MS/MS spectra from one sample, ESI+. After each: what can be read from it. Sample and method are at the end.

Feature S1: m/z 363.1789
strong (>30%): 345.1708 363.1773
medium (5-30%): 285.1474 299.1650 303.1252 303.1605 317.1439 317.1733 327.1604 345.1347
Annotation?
C20H27O6+; most likely C20H26O6 as [M+H]+. No structure assigned. It comes off at 506 s.

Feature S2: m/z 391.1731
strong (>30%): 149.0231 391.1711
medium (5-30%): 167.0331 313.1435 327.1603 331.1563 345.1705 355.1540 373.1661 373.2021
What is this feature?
Mass differences fit 2 H2O to 355.1540. No confident formula. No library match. It comes off at 536 s.

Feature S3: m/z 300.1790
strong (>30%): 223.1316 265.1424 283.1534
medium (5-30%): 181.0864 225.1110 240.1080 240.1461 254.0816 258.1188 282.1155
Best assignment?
Best ion formula, uncertain: C15H26NO5+. This spectrum alone may not be enough to confirm it. Confidence 0.61. It comes off at 549 s.
Peaks:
- 181.0864: C10H13O3+
- 223.1316: C13H19O3+ loss of C2H7NO2
- 225.1110: C12H17O4+ loss of C3H9NO
- 265.1424: C15H21O4+ loss of H2O + NH3
- 283.1534: C15H23O5+ loss of NH3

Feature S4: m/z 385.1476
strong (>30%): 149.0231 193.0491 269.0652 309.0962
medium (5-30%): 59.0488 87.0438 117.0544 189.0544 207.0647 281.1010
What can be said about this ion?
C18H25O9+; most likely C18H24O9 as [M+H]+. No structure assigned. Likely class: Benzene and substituted derivatives. Confidence 0.89. It comes off at 586 s.
Peaks:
- 59.0488: C3H7O+
- 87.0438: C4H7O2+
- 117.0544: C5H9O3+
- 149.0231: C8H5O3+
- 189.0544: C11H9O3+
- 193.0491: C10H9O4+
- 207.0647: C11H11O4+
- 269.0652: C12H13O7+
- 281.1010: C14H17O6+
- 309.0962: C15H17O7+ loss of C3H8O2

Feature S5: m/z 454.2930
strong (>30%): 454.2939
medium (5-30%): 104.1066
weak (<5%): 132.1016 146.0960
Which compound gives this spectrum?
Best ion formula, uncertain: C28H40NO4+. Confidence 0.85. It comes off at 588 s.
Peaks:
- 104.1066: C5H14NO+
- 132.1016: C6H14NO2+
- 146.0960: C10H12N+
- 454.2939: C28H40NO4+ (precursor)

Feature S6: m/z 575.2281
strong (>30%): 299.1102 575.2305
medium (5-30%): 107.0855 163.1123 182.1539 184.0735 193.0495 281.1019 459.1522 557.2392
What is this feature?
Best ion formula, uncertain: C24H40NaO14+. Confidence 0.60. It comes off at 588 s.
Peaks:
- 107.0855: C8H11+
- 184.0735: C9H12O4+•
- 193.0495: C10H9O4+
- 281.1019: C14H17O6+
- 299.1102: C12H20NaO7+
- 575.2305: C24H40NaO14+ (precursor)

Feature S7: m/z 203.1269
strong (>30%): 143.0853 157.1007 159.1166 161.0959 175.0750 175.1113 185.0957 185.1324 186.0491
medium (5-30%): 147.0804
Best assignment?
Best ion formula, uncertain: C10H19O4+. This spectrum alone may not be enough to confirm it. It comes off at 607 s.

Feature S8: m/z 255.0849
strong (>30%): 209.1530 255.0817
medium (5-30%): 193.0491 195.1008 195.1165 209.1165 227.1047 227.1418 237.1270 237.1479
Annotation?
Composition C12H15O6+; not identified further. This scan alone may not settle the call. It comes off at 615 s.

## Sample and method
Source given for the study: environmental samples
Instrument: LTQ Orbitrap Elite
Study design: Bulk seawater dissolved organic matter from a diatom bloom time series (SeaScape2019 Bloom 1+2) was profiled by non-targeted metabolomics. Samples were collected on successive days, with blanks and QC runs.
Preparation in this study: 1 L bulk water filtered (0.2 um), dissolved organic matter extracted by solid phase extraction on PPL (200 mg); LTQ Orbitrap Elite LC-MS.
Extract: solid phase extraction, PPL 200 mg
Material: bulk seawater dissolved organic matter
Data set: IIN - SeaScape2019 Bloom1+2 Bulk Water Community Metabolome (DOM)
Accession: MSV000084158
